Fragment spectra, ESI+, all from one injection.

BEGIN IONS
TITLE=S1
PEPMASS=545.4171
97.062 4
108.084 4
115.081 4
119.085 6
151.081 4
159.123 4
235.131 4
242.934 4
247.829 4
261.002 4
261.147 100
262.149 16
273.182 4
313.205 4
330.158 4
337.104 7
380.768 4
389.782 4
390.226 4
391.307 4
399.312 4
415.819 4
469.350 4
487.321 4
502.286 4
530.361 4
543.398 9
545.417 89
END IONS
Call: Tentative formulas, best first: C29H57N2O7+, score 0.11. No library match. Elutes at 9.1 min.

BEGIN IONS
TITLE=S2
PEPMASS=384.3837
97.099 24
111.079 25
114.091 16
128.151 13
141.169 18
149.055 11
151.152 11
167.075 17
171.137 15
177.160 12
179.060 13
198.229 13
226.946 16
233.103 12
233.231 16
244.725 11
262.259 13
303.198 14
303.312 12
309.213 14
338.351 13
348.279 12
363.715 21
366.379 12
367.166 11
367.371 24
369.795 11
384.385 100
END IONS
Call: Best ion formula, uncertain: C24H50NO2+. Much of the strong signal is not assigned to this ion. Elutes at 9.1 min.

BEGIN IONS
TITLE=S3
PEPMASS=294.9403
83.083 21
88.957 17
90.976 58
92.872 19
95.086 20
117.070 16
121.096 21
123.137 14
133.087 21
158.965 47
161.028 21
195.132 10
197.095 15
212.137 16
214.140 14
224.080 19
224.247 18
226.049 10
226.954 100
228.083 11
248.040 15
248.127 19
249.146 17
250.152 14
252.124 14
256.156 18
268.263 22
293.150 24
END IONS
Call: Formula: undetermined. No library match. Elutes at 9.9 min.

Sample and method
Source: Homo sapiens
Instrument: maXis (Bruker Daltonics maXis series)
Preparation in this study: Stool swab extraction in 96-well plates; C18 reversed-phase LC-MS/MS, positive mode, maXis QTOF.
Study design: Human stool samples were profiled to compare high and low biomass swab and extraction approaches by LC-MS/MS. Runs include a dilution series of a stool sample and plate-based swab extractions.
Sample metadata: material: human stool
Dataset: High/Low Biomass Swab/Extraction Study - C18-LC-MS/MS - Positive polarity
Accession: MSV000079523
